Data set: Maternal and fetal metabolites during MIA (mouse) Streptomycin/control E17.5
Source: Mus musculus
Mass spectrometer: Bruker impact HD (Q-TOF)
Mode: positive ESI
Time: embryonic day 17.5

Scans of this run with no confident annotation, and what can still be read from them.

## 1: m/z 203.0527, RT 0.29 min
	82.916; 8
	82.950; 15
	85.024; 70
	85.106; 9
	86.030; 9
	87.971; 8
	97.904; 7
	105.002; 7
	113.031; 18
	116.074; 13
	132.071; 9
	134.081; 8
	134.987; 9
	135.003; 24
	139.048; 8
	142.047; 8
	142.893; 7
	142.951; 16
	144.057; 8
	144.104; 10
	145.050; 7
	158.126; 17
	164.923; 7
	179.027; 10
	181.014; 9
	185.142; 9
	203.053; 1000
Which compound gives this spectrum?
Ion formula probably C6H12NaO6+.

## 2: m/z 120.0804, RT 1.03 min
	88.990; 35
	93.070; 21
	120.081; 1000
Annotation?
Ion formula probably C8H10N+. May be an in-source fragment.

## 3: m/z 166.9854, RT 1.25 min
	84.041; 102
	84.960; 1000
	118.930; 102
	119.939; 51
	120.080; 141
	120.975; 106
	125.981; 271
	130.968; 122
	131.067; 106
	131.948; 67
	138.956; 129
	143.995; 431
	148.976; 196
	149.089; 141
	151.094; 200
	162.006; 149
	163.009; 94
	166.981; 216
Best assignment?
Likely inorganic or metal-containing ion. This scan alone may not settle the call. (p = 0.62)

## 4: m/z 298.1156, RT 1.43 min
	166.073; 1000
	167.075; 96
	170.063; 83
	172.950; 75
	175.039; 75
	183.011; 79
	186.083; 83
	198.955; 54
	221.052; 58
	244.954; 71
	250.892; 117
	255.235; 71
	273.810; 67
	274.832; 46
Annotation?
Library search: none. No confident formula. Losses from the precursor: C5H8O4 to 166.073.

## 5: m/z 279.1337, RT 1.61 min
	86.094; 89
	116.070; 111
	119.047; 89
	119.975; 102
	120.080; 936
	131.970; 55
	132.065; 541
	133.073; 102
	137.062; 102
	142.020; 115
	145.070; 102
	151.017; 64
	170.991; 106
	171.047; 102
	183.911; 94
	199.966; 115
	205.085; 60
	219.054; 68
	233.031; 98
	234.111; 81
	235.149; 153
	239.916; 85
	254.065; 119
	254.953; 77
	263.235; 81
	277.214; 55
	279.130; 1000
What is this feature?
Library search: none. No confident formula.

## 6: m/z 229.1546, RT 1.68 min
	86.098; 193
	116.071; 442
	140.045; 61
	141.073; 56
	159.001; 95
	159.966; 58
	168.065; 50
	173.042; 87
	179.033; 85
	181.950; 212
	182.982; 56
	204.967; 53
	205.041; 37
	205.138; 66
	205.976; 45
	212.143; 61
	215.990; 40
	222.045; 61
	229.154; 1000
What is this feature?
Composition C11H21N2O3+; not identified further. This scan alone may not settle the call.

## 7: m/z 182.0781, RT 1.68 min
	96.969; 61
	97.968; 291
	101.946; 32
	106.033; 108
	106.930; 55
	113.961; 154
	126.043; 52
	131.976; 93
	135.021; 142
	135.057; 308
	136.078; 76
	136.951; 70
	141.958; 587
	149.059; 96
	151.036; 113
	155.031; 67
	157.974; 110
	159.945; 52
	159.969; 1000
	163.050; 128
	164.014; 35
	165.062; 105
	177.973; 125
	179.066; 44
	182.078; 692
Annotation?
Likely inorganic or metal-containing ion. (p = 0.80)

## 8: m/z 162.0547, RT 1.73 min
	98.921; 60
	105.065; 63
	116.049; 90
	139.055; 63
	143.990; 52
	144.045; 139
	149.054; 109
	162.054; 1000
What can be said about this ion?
Ion C9H8NO2+, likely [M+H]+ of C9H7NO2; structure open.

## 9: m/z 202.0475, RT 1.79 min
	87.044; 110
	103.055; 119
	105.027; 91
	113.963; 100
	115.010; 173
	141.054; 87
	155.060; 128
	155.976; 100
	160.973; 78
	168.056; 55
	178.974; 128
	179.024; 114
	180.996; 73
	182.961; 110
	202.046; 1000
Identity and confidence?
Ion formula probably C9H9NNaO3+. This ion alone may not settle the call.

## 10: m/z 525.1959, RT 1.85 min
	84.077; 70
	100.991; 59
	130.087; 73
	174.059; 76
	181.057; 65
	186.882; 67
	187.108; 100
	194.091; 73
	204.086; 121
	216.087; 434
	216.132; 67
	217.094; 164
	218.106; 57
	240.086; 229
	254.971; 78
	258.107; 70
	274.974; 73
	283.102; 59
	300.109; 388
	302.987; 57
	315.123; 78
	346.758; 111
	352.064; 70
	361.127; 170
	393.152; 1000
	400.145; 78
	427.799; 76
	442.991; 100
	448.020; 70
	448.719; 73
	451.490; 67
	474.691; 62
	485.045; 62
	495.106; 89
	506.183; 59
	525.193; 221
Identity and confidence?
Ion C21H29N6O10+, likely [M+H]+ of C21H28N6O10; structure open. (p = 0.74).
Peak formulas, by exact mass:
130.087 C6H12NO2+
187.108 C8H15N2O3+
194.091 C9H12N3O2+
258.107 C10H16N3O5+
352.064 C15H14NO9+
400.145 C15H22N5O8+
525.193 precursor
Chance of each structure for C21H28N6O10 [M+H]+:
39% COC(=O)NC(C(=O)OC)C(O)Cc1c(C)nc2n(C)c3c(ncn3C3OC(CO)C(O)C3O)c(=O)n12
3% COC(=O)NC(CCc1c(CO)nc2n(C)c3c(ncn3C3OC(CO)C(O)C3O)c(=O)n12)C(=O)OC (in silico)
58% something else

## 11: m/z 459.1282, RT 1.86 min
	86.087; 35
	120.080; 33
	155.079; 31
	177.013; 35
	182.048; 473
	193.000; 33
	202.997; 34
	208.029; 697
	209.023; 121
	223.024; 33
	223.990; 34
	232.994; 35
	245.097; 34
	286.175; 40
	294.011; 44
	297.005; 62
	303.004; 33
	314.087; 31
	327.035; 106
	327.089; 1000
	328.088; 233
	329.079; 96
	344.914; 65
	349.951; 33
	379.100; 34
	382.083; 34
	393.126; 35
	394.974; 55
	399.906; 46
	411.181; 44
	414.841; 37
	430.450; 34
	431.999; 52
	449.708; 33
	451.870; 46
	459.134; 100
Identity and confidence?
[M+H]+ of C16H22N6O8S; best candidate, uncertain: CSc1nc(NC(=O)NC(C(=O)O)C(C)O)c2ncn(C3OC(CO)C(O)C3O)c2n1. (p = 0.68).
Peak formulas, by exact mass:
208.029 C7H6N5OS+
327.035 C6H11N6O8S+
Chance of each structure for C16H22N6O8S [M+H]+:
68% CSc1nc(NC(=O)NC(C(=O)O)C(C)O)c2ncn(C3OC(CO)C(O)C3O)c2n1
32% something else

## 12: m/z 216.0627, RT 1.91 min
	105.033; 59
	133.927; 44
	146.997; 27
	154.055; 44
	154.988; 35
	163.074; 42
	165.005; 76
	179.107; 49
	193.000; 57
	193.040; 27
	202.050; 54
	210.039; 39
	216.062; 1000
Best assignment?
Composition C10H11NNaO3+; not identified further. This ion alone may not settle the call.

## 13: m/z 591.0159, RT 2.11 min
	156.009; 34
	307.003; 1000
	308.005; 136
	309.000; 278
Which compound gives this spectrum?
Composition C20H18Cl2N8NaO4S2+; not identified further.

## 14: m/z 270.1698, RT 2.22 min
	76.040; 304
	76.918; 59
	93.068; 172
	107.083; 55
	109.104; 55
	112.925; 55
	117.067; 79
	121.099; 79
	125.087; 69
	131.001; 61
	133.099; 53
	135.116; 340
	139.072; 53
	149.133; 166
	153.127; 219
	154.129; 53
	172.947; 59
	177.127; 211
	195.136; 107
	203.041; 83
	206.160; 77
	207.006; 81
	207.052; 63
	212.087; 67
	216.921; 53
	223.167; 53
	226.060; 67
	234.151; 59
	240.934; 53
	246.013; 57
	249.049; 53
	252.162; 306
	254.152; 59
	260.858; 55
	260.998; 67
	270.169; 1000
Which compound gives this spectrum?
Ion C14H24NO4+, likely [M+H]+ of C14H23NO4; structure open.

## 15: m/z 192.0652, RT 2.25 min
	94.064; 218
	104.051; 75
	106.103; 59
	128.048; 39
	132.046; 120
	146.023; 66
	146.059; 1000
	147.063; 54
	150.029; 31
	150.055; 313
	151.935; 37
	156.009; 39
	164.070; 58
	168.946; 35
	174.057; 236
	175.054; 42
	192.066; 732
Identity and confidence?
Ion C10H10NO3+, likely [M+H]+ of C10H9NO3; structure open. This scan alone may not settle the call. (p = 0.72).
Peak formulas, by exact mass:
94.064 C6H8N+ (loss of C4H2O3)
146.059 C9H8NO+ (loss of CH2O2)
150.055 C8H8NO2+ (loss of C2H2O)
164.070 C9H10NO2+ (loss of CO)
192.066 precursor

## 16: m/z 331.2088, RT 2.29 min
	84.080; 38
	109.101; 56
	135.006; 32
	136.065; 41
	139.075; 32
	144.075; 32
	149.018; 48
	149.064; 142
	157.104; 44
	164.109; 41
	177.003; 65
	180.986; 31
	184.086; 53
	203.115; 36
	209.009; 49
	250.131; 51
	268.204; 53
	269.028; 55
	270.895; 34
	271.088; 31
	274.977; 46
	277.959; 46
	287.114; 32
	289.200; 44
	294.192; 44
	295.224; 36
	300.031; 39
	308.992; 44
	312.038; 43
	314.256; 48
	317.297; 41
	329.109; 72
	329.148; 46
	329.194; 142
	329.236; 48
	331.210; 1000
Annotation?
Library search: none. No confident formula.
